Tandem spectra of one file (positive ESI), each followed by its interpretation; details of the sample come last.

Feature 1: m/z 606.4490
1. (233.1755, 6) C12H25O4+
2. (227.1997, 12) C14H27O2+
3. (177.1124, 2)
4. (175.1331, 7) C9H19O3+
5. (173.1534, 16) C10H21O2+
6. (149.0961, 2)
7. (133.0861, 7)
8. (125.0965, 2)
9. (121.1019, 1)
10. (121.0647, 2)
11. (117.0909, 15) C6H13O2+
12. (117.0547, 7) C5H9O3+
13. (115.1116, 13) C7H15O+
14. (115.0757, 3)
15. (109.1018, 2)
16. (101.0961, 3)
17. (97.1014, 2)
18. (95.0857, 2)
19. (89.0597, 19)
20. (87.0442, 6) C4H7O2+
21. (85.1012, 8) C6H13+
22. (83.0854, 2)
23. (81.0700, 3)
24. (71.0856, 8) C5H11+
25. (71.0491, 2)
26. (69.0702, 3)
27. (67.0545, 2)
28. (60.0527, 2)
29. (59.0494, 100) C3H7O+
30. (57.0702, 20) C4H9+
31. (57.0339, 6) C3H5O+
ID: Tentative composition C32H65NO7P+. Confidence 0.51. Elutes at 572 s.

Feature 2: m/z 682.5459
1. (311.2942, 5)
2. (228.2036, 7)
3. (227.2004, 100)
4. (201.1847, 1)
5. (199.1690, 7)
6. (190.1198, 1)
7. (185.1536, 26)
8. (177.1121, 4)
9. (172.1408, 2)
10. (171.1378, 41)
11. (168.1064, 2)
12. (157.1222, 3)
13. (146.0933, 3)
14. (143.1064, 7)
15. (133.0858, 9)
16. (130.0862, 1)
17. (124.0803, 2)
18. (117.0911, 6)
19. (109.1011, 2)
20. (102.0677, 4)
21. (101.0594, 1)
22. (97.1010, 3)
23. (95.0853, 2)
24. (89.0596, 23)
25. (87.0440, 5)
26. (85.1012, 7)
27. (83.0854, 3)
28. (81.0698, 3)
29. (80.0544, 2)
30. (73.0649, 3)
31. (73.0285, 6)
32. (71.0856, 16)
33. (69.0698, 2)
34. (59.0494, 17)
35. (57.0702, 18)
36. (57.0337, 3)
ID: Fragments with one fitting formula: 171.1378 C10H19O2+, 143.1064 C8H15O2+, 133.0858 C6H13O3+, 117.0911 C6H13O2+, 89.0596 C4H9O2+, 87.0440 C4H7O2+, 85.1012 C6H13+, 73.0285 C3H5O2+, 71.0856 C5H11+, 59.0494 C3H7O+, 57.0702 C4H9+. Candidate ion formulas, none certain: C36H76NO10+, score 0.33. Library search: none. Elutes at 565 s.

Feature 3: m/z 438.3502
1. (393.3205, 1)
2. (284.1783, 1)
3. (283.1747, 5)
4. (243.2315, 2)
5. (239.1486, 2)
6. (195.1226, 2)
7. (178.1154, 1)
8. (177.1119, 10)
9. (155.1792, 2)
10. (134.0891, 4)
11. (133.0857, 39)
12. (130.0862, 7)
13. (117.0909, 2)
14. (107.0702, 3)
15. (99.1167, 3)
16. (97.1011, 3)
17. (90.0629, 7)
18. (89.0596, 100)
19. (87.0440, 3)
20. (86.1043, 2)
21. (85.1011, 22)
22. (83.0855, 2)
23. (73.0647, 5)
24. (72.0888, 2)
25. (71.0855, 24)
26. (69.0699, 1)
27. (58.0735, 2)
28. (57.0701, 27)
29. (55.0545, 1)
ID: Fragments with one fitting formula: 133.0857 C6H13O3+, 130.0862 C6H12NO2+, 89.0596 C4H9O2+, 85.1011 C6H13+, 73.0647 C4H9O+, 71.0855 C5H11+, 57.0701 C4H9+. No formula scored well. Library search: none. Elutes at 414 s.

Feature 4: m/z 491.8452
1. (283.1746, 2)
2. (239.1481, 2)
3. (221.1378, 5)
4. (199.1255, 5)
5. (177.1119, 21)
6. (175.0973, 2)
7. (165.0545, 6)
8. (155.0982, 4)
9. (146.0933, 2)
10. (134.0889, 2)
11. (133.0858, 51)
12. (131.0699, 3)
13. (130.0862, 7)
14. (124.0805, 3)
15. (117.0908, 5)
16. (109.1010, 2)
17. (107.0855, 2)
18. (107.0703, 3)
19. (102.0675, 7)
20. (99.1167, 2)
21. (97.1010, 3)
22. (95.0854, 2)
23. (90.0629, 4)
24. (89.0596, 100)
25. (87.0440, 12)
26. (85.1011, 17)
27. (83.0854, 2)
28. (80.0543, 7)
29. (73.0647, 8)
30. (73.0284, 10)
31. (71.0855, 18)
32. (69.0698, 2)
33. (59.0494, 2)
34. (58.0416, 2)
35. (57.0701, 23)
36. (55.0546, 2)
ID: Fragments with one fitting formula: 133.0858 C6H13O3+, 130.0862 C6H12NO2+, 117.0908 C6H13O2+, 89.0596 C4H9O2+, 87.0440 C4H7O2+, 85.1011 C6H13+, 73.0647 C4H9O+, 73.0284 C3H5O2+, 71.0855 C5H11+, 57.0701 C4H9+. No formula scored well. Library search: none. Elutes at 408 s.

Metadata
Source given for the study: built environment
Acquired on: Q Exactive
Study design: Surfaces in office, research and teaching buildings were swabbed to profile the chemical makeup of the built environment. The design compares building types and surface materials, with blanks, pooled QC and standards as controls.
Setting: teaching building
Method: C18 positive ESI Q Exactive Plus
Extract: 50% ethanol
Material: metal surface swab
Surface location: floor_addIfOfficeOrLab
Project: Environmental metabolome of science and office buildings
